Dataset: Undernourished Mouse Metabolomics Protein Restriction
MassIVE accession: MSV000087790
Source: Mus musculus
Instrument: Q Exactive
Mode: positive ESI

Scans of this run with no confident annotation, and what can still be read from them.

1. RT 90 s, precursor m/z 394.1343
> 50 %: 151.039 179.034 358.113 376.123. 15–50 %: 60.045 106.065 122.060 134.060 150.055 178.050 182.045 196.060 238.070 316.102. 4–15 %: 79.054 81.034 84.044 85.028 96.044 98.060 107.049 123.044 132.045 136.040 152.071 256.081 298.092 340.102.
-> Tentatively CC(=O)NC1C(O)CC(O)(C(=O)O)OC1C(OC(C)=O)C(O)COC(C)=O or a related isomer (C15H23NO11, [M+H]+).
Possible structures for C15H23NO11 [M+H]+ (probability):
  CC(=O)NC1C(O)CC(O)(C(=O)O)OC1C(OC(C)=O)C(O)COC(C)=O: 0.35
  CC(=O)NC1C(O)CC(O)(C(=O)O)OC1C(O)C(COC(C)=O)OC(C)=O: 0.14
  CC(=O)NC(C(O)CC(=O)C(=O)O)C(O)C(OC(C)=O)C(O)COC(C)=O: 0.06
  CC(=O)NC(C(O)CC(=O)C(=O)O)C(O)C(O)C(COC(C)=O)OC(C)=O: 0.04
  not listed: 0.41
Peak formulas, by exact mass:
  m/z 60.045 C2H6NO+
  m/z 79.054 C6H7+
  m/z 81.034 C5H5O+
  m/z 84.044 C4H6NO+
  m/z 85.028 C4H5O2+
  m/z 96.044 C5H6NO+
  m/z 98.060 C5H8NO+
  m/z 106.065 C7H8N+
  m/z 107.049 C7H7O+
  m/z 122.060 C7H8NO+
  m/z 123.044 C7H7O2+
  m/z 132.045 C8H6NO+
  m/z 134.060 C8H8NO+
  m/z 136.040 C7H6NO2+
  m/z 150.055 C8H8NO2+
  m/z 151.039 C8H7O3+
  m/z 152.071 C8H10NO2+
  m/z 178.050 C9H8NO3+
  m/z 179.034 C9H7O4+
  m/z 182.045 C8H8NO4+
  m/z 196.060 C9H10NO4+
  m/z 256.081 C11H14NO6+
  m/z 298.092 C13H16NO7+ (loss of C2H8O4)
  m/z 316.102 C13H18NO8+ (loss of C2H6O3)
  m/z 340.102 C15H18NO8+ (loss of 3 H2O)
  m/z 358.113 C15H20NO9+ (loss of 2 H2O)
  m/z 376.123 C15H22NO10+ (loss of H2O)

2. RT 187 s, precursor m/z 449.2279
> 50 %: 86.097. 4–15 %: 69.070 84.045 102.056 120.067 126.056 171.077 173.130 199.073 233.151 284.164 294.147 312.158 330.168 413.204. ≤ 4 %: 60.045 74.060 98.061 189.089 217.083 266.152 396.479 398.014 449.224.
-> Low-mass fragments fit 126.056 C6H8NO2+, 120.067 C4H10NO3+, 102.056 C4H8NO2+, 86.097 C5H12N+, 84.045 C4H6NO+.

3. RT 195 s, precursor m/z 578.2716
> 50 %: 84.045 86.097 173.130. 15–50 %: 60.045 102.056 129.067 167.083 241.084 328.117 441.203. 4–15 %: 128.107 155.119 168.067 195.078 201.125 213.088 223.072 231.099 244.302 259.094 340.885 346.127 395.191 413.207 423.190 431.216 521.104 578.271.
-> Ion C23H40N5O12+, likely [M+H]+ of C23H39N5O12; structure open.
Possible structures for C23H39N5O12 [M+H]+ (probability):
  CCC(C)C(NC(=O)C(CO)NC(=O)C(CCC(=O)O)NC(=O)C(N)CCC(=O)O)C(=O)NC(C(=O)O)C(C)O (in silico): 0.10
  not listed: 0.90
Peak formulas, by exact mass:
  m/z 60.045 C2H6NO+
  m/z 84.045 C4H6NO+
  m/z 86.097 C5H12N+
  m/z 102.056 C4H8NO2+
  m/z 128.107 C7H14NO+
  m/z 129.067 C5H9N2O2+
  m/z 155.119 C8H15N2O+
  m/z 173.130 C8H17N2O2+
  m/z 195.078 C9H11N2O3+
  m/z 201.125 C9H17N2O3+
  m/z 213.088 C9H13N2O4+
  m/z 223.072 C10H11N2O4+
  m/z 231.099 C9H15N2O5+
  m/z 241.084 C13H11N3O2+•
  m/z 259.094 C10H15N2O6+
  m/z 328.117 C15H20O8+•
  m/z 423.190 C21H29NO8+•
  m/z 431.216 C18H31N4O8+
  m/z 441.203 C22H27N5O5+•
  m/z 578.271 C23H40N5O12+ precursor

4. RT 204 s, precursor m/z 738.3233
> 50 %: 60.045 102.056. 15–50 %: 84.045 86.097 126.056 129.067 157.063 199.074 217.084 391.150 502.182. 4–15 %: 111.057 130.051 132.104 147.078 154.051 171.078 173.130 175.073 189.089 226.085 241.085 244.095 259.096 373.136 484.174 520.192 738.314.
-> Low-mass fragments fit 154.051 C7H8NO3+, 102.056 C4H8NO2+, 86.097 C5H12N+, 84.045 C4H6NO+, 60.045 C2H6NO+.

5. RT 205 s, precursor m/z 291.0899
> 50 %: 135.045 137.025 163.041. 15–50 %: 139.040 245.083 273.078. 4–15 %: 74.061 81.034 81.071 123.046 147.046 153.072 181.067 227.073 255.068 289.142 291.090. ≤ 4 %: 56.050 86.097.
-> Precursor loses H2O to 273.078, CH2O2 to 245.083. Low-mass fragments fit 81.071 C6H9+.

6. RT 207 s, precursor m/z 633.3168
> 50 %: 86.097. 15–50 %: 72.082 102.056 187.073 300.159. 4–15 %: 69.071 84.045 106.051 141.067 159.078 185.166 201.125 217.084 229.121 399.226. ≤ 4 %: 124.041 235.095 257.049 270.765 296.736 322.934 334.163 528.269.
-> Low-mass fragments fit 102.056 C4H8NO2+, 86.097 C5H12N+, 84.045 C4H6NO+, 72.082 C4H10N+, 69.071 C5H9+.

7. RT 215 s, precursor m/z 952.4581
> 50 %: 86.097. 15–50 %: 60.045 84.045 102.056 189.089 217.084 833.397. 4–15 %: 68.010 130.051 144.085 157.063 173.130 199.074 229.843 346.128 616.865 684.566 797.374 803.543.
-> Low-mass fragments fit 102.056 C4H8NO2+, 86.097 C5H12N+, 84.045 C4H6NO+, 60.045 C2H6NO+.

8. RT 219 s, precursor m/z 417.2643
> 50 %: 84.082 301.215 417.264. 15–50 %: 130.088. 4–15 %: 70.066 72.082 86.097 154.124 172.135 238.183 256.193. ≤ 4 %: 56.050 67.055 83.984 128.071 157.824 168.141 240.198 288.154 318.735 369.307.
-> Low-mass fragments fit 86.097 C5H12N+, 84.082 C5H10N+, 72.082 C4H10N+, 70.066 C4H8N+.

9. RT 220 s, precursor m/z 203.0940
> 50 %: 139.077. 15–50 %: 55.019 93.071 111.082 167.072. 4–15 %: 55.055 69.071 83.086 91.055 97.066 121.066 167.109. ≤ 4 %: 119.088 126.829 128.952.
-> Precursor loses 2 H2O to 167.072, CH2O2 + H2O to 139.077. Low-mass fragments fit 97.066 C6H9O+, 93.071 C7H9+, 83.086 C6H11+, 55.055 C4H7+, 55.019 C3H3O+.

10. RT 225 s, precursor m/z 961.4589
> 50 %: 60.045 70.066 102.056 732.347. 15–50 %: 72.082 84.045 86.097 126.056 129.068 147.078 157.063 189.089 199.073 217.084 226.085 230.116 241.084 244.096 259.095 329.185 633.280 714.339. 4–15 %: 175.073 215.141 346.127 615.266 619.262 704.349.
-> Low-mass fragments fit 102.056 C4H8NO2+, 86.097 C5H12N+, 84.045 C4H6NO+, 72.082 C4H10N+, 70.066 C4H8N+, 60.045 C2H6NO+.

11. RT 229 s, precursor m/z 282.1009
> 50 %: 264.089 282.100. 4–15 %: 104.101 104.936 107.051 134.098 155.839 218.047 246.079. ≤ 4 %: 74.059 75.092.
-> Precursor loses H2O to 264.089. Ranked ion formulas (unconfirmed): C13H17ClN3O2+ 0.80; C12H17N3O3P+ 0.16. Top candidate: [M+H]+ of C13H16ClN3O2. If C13H17ClN3O2+: assigned ions: 264.089 C13H15ClN3O+, 246.079 C13H13ClN3+, 218.047 C11H9ClN3+.

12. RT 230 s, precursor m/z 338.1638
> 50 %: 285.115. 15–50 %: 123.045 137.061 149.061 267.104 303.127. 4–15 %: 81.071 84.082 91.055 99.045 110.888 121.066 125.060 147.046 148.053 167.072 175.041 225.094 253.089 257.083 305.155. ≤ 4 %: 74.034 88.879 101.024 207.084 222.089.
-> Tentative composition C14H28NO6S+. This spectrum alone may not be enough to confirm it.
Peak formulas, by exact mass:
  m/z 81.071 C6H9+
  m/z 84.082 C5H10N+
  m/z 91.055 C7H7+
  m/z 99.045 C5H7O2+
  m/z 125.060 C7H9O2+
  m/z 225.094 C12H17O2S+
  m/z 253.089 C13H17O3S+ (loss of CH11NO3)
  m/z 257.083 C12H17O4S+ (loss of C2H11NO2)
  m/z 267.104 C14H19O3S+ (loss of H9NO3)
  m/z 285.115 C14H21O4S+ (loss of 2 H2O + NH3)
  m/z 303.127 C14H23O5S+ (loss of H2O + NH3)

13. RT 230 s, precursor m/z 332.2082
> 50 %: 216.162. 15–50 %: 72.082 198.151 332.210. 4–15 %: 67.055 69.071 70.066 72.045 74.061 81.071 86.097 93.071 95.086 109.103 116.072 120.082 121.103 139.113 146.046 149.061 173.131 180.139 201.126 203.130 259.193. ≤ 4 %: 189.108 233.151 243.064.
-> Low-mass fragments fit 95.086 C7H11+, 93.071 C7H9+, 86.097 C5H12N+, 81.071 C6H9+, 74.061 C3H8NO+, 72.082 C4H10N+, 72.045 C3H6NO+, 70.066 C4H8N+, 69.071 C5H9+, 67.055 C5H7+.

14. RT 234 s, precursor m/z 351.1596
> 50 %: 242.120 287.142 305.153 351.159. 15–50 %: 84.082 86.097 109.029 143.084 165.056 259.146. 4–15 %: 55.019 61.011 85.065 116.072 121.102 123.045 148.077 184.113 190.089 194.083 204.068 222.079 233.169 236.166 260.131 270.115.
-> Precursor loses CH2O2 to 305.153, CH2O2 + H2O to 287.142. Low-mass fragments fit 123.045 C7H7O2+, 121.102 C9H13+, 109.029 C6H5O2+, 86.097 C5H12N+, 85.065 C5H9O+, 84.082 C5H10N+, 55.019 C3H3O+.

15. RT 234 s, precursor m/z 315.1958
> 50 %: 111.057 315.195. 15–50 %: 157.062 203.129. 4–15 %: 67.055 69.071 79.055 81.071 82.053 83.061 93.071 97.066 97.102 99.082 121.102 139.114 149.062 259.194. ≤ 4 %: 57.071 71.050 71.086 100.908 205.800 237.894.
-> Low-mass fragments fit 121.102 C9H13+, 97.102 C7H13+, 97.066 C6H9O+, 93.071 C7H9+, 83.061 C4H7N2+, 81.071 C6H9+, 79.055 C6H7+, 69.071 C5H9+, 67.055 C5H7+.

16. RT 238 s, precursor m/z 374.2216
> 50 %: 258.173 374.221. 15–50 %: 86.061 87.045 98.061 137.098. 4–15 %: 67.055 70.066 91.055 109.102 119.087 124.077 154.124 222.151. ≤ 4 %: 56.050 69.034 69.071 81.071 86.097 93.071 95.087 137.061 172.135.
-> Low-mass fragments fit 98.061 C5H8NO+, 91.055 C7H7+, 87.045 C4H7O2+, 86.061 C4H8NO+, 67.055 C5H7+.

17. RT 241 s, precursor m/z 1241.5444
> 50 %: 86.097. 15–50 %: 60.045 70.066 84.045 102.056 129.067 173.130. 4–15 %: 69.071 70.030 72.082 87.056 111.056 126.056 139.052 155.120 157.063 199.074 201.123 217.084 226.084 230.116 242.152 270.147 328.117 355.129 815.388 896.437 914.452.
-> Low-mass fragments fit 111.056 C5H7N2O+, 87.056 C3H7N2O+, 86.097 C5H12N+, 84.045 C4H6NO+, 72.082 C4H10N+, 70.066 C4H8N+, 70.030 C3H4NO+, 69.071 C5H9+, 60.045 C2H6NO+.

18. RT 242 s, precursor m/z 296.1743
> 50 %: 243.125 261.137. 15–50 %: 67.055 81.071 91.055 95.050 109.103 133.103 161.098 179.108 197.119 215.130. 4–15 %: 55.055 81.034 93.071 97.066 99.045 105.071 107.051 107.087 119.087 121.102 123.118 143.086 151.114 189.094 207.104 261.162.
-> Precursor loses H2O + NH3 to 261.137. Low-mass fragments fit 143.086 C11H11+, 123.118 C9H15+, 121.102 C9H13+, 107.087 C8H11+, 105.071 C8H9+, 95.050 C6H7O+, 93.071 C7H9+, 91.055 C7H7+, 81.071 C6H9+, 81.034 C5H5O+, 67.055 C5H7+, 55.055 C4H7+.

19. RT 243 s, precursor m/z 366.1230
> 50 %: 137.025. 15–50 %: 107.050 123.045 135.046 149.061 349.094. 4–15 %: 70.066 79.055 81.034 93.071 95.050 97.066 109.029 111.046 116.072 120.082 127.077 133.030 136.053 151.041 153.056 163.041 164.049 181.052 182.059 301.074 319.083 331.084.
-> Precursor loses H2O + NH3 to 331.084. Low-mass fragments fit 153.056 C8H9O3+, 116.072 C5H10NO2+, 109.029 C6H5O2+, 107.050 C7H7O+, 95.050 C6H7O+, 93.071 C7H9+, 81.034 C5H5O+, 79.055 C6H7+, 70.066 C4H8N+. Ranked ion formulas (unconfirmed): C17H21ClN3O4+ 0.09.
